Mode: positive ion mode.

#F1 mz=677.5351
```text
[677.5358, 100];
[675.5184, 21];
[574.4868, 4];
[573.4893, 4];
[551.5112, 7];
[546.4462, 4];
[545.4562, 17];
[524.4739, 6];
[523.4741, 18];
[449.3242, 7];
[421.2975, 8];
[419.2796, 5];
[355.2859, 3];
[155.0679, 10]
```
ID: Tentative composition C39H74NaO7+. It comes off at 761 s.
Peaks: m/z 677.5358 C39H74NaO7+ (precursor); m/z 551.5112 C37H68NaO+; m/z 545.4562 C33H62NaO4+; m/z 523.4741 C33H63O4+; m/z 449.3242 C25H46NaO5+; m/z 419.2796 C23H40NaO5+; m/z 355.2859 C21H39O4+; m/z 155.0679 C6H12NaO3+

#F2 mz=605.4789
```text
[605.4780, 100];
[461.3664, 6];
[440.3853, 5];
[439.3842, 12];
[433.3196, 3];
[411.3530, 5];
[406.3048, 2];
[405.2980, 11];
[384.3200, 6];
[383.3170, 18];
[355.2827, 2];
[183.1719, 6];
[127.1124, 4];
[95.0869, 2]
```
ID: Tentative composition C35H66NaO6+. It comes off at 739 s.
Peaks: m/z 605.4780 C35H66NaO6+ (precursor); m/z 405.2980 C23H42NaO4+; m/z 383.3170 C23H43O4+; m/z 127.1124 C8H15O+; m/z 95.0869 C7H11+

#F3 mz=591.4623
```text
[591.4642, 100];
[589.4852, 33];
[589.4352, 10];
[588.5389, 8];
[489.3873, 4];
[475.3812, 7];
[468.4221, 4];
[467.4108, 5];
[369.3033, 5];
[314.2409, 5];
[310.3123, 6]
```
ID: Ion formula C34H64NaO6+; adduct and structure open. This scan alone may not settle the call. It comes off at 725 s.

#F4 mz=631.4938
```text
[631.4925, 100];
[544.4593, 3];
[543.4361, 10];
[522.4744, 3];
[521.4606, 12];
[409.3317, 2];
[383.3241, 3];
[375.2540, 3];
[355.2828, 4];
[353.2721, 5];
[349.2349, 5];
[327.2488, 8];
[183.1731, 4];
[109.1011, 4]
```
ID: Likely formula C37H68O6 ([M+Na]+, ion C37H68NaO6+). Class: Glycerolipids. It comes off at 752 s.
Peaks: m/z 631.4925 C37H68NaO6+ (precursor); m/z 521.4606 C33H61O4+; m/z 327.2488 C17H36NaO4+; m/z 183.1731 C12H23O+; m/z 109.1011 C8H13+

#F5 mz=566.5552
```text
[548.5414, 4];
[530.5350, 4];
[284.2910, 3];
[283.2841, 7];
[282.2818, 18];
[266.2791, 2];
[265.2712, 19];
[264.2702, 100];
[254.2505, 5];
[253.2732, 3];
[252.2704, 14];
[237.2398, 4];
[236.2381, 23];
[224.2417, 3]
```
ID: A weak lead: Cer 36:1;O2, C36H71NO3, [M+H]+. It comes off at 727 s.
Peaks: m/z 548.5414 C36H70NO2+ (H2O lost); m/z 264.2702 C18H34N+; m/z 252.2704 C17H34N+; m/z 236.2381 C16H30N+

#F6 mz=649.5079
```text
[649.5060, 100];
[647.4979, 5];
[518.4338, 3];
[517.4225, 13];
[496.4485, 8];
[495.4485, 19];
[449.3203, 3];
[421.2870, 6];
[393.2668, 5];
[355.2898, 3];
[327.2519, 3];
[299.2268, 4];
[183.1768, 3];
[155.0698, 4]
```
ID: Tentative composition C37H70NaO7+. It comes off at 719 s.
Peaks: m/z 649.5060 C37H70NaO7+ (precursor); m/z 517.4225 C31H58NaO4+; m/z 495.4485 C33H60NaO+; m/z 449.3203 C25H46NaO5+; m/z 155.0698 C8H11O3+

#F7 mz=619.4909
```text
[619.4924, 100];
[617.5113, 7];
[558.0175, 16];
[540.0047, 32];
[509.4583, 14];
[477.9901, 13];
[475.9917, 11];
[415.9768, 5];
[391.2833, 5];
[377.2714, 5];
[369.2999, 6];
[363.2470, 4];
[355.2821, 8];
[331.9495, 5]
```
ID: Ion formula C36H68NaO6+; adduct and structure open. It comes off at 773 s.

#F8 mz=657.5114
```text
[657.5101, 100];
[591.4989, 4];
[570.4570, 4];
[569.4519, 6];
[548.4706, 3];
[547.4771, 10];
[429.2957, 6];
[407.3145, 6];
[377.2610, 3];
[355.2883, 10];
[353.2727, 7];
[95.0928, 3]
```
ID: Tentative composition C39H70NaO6+. This scan alone may not settle the call. It comes off at 754 s.

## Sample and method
Source given for the study: food metagenome
MS platform: maXis
Sample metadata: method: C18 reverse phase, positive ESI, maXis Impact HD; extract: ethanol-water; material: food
Dataset: GFOP - Food - Plate1-26;28
